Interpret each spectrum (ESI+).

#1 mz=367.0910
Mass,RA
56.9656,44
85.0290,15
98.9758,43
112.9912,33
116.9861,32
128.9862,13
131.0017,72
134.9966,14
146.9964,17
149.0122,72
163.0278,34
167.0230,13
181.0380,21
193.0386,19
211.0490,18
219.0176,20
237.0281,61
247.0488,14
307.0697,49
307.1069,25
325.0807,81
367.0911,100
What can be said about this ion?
Reads as calcium adduct ion (CaC12H23O10+). Estimated probability 0.58. Energy setting: 27.5.

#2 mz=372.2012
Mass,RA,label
58.0660,27,C3H8N+
60.0452,6,C2H6NO+
69.0342,5,C4H5O+
81.0704,6,C6H9+
85.0288,9,C4H5O2+
86.0970,6,C5H12N+
91.0546,12,C7H7+
93.0704,15,C7H9+
105.0703,11,C8H9+
107.0859,5,C8H11+
109.0651,23,C7H9O+
121.0651,35,C8H9O+
121.1013,8,C9H13+
133.1013,20,C10H13+
136.0755,6,C8H10NO+
149.0962,100,C10H13O+
151.1118,7,C10H15O+
167.1070,6,C10H15O2+
175.1118,5,C12H15O+ loss of C6H15NO6
192.1380,34,C12H18NO+ loss of C6H12O6
210.1494,7,C12H20NO2+ loss of C6H10O5
354.1596,6,
Identity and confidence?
Best ion formula, uncertain: C18H30NO7+. Estimated probability 0.78. Energy setting: 27.5.

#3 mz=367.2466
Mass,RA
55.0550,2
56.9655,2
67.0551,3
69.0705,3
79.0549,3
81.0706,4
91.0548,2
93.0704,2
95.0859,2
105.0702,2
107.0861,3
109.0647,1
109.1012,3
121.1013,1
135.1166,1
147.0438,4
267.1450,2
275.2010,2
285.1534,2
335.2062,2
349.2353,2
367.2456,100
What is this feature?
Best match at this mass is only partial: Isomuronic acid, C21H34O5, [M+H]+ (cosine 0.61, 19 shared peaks). Ranked ion formulas (unconfirmed): C21H35O5+ (68% of fragment height). Under C21H35O5+: peaks explained: 275.2010 C18H27O2+, 147.0438 C9H7O2+, 135.1166 C10H15+, 121.1013 C9H13+, 109.1012 C8H13+, 109.0647 C7H9O+, 107.0861 C8H11+, 105.0702 C8H9+, 95.0859 C7H11+, 93.0704 C7H9+, 91.0548 C7H7+, 81.0706 C6H9+, 79.0549 C6H7+, 69.0705 C5H9+, 67.0551 C5H7+, 55.0550 C4H7+. Energy setting: 27.5.

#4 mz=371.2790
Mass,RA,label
55.0551,32,C4H7+
67.0550,71,C5H7+
69.0706,33,C5H9+
71.0863,71,C5H11+
79.0549,29,C6H7+
81.0705,100,C6H9+
83.0862,27,C6H11+
91.0547,28,C7H7+
93.0704,30,C7H9+
95.0861,74,C7H11+
99.0809,61,C6H11O+
105.0703,25,C8H9+
107.0859,27,C8H11+
109.1014,33,C8H13+
119.0856,21,C9H11+
121.1014,17,C9H13+
147.1167,37,C11H15+
163.1481,22,C12H19+
165.1274,18,C11H17O+
261.2220,30,C18H29O+ loss of C3H10O4
279.2319,84,C18H31O2+ loss of C3H8O3
353.2686,83,C21H37O4+ loss of H2O
Best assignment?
Ion C21H39O5+, likely [M+H]+ of C21H38O5; structure open. Estimated probability 0.72. Energy setting: 27.5.

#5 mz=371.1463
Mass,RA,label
69.9542,1,
81.0704,1,C6H9+
123.1170,1,C9H15+
137.0597,1,C8H9O2+
147.0438,1,C9H7O2+
167.0704,1,C9H11O3+
353.1353,1,C19H22NaO5+ loss of H2O
371.1464,100,precursor
What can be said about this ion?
Best ion formula, uncertain: C19H24NaO6+. Estimated probability 0.73. Energy setting: 27.5.

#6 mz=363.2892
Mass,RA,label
55.0550,5,C4H7+
67.0550,6,C5H7+
69.0706,9,C5H9+
79.0548,4,C6H7+
81.0704,9,C6H9+
83.0860,3,C6H11+
91.0548,2,C7H7+
93.0703,4,C7H9+
95.0862,7,C7H11+
107.0859,5,C8H11+
109.0652,4,C7H9O+
109.1013,2,C8H13+
119.0856,4,C9H11+
121.1013,4,C9H13+
123.0806,47,C8H11O+
133.1012,3,C10H13+
135.0808,5,C9H11O+
137.0964,3,C9H13O+
179.1435,7,C12H19O+ loss of C11H20O2
307.2259,6,
331.2629,5,C22H35O2+ loss of CH4O
363.2892,100,precursor
What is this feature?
Tentatively methyl 11-(3,4-dimethyl-5-pentylfuran-2-yl)undec-10-enoate, CCCCCc1oc(C=CCCCCCCCCC(=O)OC)c(C)c1C or a related isomer (C23H38O3, [M+H]+). Likely class: Fatty Acyls. Estimated probability 0.54. Energy setting: 27.5.
Chance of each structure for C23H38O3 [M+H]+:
- methyl 11-(3,4-dimethyl-5-pentylfuran-2-yl)undec-10-enoate, CCCCCc1oc(C=CCCCCCCCCC(=O)OC)c(C)c1C, p=0.54
- none of these, p=0.46

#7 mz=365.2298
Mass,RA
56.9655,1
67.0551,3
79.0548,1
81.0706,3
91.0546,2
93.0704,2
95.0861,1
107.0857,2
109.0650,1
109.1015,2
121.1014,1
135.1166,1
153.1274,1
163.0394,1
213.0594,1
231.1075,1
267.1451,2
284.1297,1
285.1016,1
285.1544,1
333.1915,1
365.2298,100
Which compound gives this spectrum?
Fragments with one fitting formula: 153.1274 C10H17O+, 135.1166 C10H15+, 121.1014 C9H13+, 109.1015 C8H13+, 109.0650 C7H9O+, 107.0857 C8H11+, 95.0861 C7H11+, 93.0704 C7H9+, 91.0546 C7H7+, 79.0548 C6H7+. Energy setting: 27.5.

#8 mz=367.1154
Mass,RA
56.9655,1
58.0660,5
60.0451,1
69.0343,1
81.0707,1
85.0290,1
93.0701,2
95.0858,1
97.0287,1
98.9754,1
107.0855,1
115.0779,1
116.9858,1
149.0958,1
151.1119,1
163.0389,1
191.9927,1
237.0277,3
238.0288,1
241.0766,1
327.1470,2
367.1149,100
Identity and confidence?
Fragments with one fitting formula: 151.1119 C10H15O+, 107.0855 C8H11+, 97.0287 C5H5O2+, 95.0858 C7H11+, 93.0701 C7H9+, 85.0290 C4H5O2+. Energy setting: 27.5.

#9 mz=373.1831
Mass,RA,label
193.1198,1,C10H18NaO2+ loss of C6H12O6
203.0526,5,C6H12NaO6+ loss of C10H18O2
211.1307,1,C10H20NaO3+ loss of C6H10O5
373.1831,100,precursor
Annotation?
Ion C16H30NaO8+, likely [M+Na]+ of C16H30O8; structure open. Estimated probability 0.80. Energy setting: 27.5.
Chance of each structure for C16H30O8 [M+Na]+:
- C=CC(C)(CCC(O)C(C)(C)O)OC1OC(CO)C(O)C(O)C1O, p=0.08
- p-Menthane-1,7,8-triol 8-glucoside, CC(C)(OC1OC(CO)C(O)C(O)C1O)C1CCC(O)(CO)CC1, p=0.05
- C=CC(C)(O)CCC(O)C(C)(C)OC1OC(CO)C(O)C(O)C1O, p=0.04
- p-Menthane-1,2,8-triol 8-glucoside, CC1(O)CCC(C(C)(C)OC2OC(CO)C(O)C(O)C2O)CC1O, p=0.03
- none of these, p=0.80

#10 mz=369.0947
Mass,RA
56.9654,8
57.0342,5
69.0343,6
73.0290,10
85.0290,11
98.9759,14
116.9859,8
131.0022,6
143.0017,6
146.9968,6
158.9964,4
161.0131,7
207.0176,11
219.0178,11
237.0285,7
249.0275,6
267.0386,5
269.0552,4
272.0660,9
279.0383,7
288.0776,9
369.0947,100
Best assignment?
Fragments with one fitting formula: 85.0290 C4H5O2+, 73.0290 C3H5O2+. Energy setting: 27.5.

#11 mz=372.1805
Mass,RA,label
58.0660,5,C3H8N+
60.0452,27,C2H6NO+
91.0548,6,C7H7+
93.0705,7,C7H9+
105.0703,77,C8H9+
133.1013,100,C10H13+
135.0442,2,
137.0596,3,
145.0282,2,
147.0443,5,C9H7O2+
163.0389,10,C9H7O3+
192.1383,39,C12H18NO+ loss of C9H8O4
372.1826,14,precursor
Identity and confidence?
Ion C21H26NO5+, likely [M+H]+ of C21H25NO5; structure open. Estimated probability 0.88. Energy setting: 27.5.

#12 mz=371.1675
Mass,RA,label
69.0343,1,C4H5O+
71.0007,1,
153.0543,2,C8H9O3+
163.0390,2,C9H7O3+
167.0704,1,C9H11O3+
191.1041,4,C10H16NaO2+ loss of C6H12O6
203.0524,10,C6H12NaO6+ loss of C10H16O2
209.1151,1,C10H18NaO3+ loss of C6H10O5
353.1570,5,C16H26NaO7+ loss of H2O
371.1674,100,precursor
What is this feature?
Best ion formula, uncertain: C16H28NaO8+. Estimated probability 0.85. Energy setting: 27.5.

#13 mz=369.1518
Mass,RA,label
69.0343,1,C4H5O+
85.0290,1,C4H5O2+
91.0549,1,C7H7+
97.0286,1,C5H5O2+
99.0807,1,C6H11O+
105.0703,2,C8H9+
119.0492,1,C8H7O+
119.0857,2,C9H11+
131.0861,2,C10H11+
133.1010,1,C10H13+
137.0595,2,C8H9O2+
145.1010,1,C11H13+
149.0961,1,C10H13O+
162.0312,2,C9H6O3+•
185.0424,5,C6H10NaO5+ loss of C10H16O3
189.0884,3,C10H14NaO2+ loss of C6H12O6
189.1273,4,C13H17O+ loss of C3H9NaO7
203.0525,5,C6H12NaO6+ loss of C10H14O2
207.0647,3,
207.0994,4,C10H16NaO3+ loss of C6H10O5
207.1383,2,C13H19O2+ loss of C3H7NaO6
369.1522,100,precursor
Which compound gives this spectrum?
Best ion formula, uncertain: C16H26NaO8+. Estimated probability 0.85. Energy setting: 27.5.

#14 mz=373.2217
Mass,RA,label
67.0550,13,C5H7+
69.0707,11,C5H9+
81.0705,19,C6H9+
83.0498,8,C5H7O+
85.0291,8,C4H5O2+
93.0704,8,C7H9+
95.0860,31,C7H11+
107.0859,22,C8H11+
109.0651,9,C7H9O+
109.1015,99,C8H13+
119.0857,38,C9H11+
121.1013,13,C9H13+
123.0806,13,C8H11O+
123.1170,9,C9H15+
133.1012,21,C10H13+
135.1168,100,C10H15+
137.0962,14,C9H13O+
151.1118,8,C10H15O+
151.1479,11,C11H19+
175.1481,46,C13H19+ loss of C6H14O7
193.1588,68,C13H21O+ loss of C6H12O6
211.1692,66,C13H23O2+ loss of C6H10O5
Annotation?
Ion C19H33O7+, likely [M+H]+ of C19H32O7; structure open. Likely class: Fatty Acyls. Estimated probability 0.98. Energy setting: 27.5.
Chance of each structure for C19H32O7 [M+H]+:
- CC1=CC(=O)CC(C)(C)C1CCC(C)OC1OC(CO)C(O)C(O)C1O, p=0.12
- none of these, p=0.88

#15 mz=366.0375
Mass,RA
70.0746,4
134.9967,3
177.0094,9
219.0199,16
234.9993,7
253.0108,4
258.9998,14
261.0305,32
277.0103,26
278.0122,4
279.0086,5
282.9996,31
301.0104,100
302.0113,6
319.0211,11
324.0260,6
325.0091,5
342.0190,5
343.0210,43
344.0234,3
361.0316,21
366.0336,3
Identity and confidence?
Reads as metal adduct ion. Estimated probability 0.53. Energy setting: 27.5.

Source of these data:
Organism listed for the study: Michelia maudiae
Mass spectrometer: Q Exactive
Study: Reference metabolome of Michelia maudiae, several tissues, redundant spectra removed
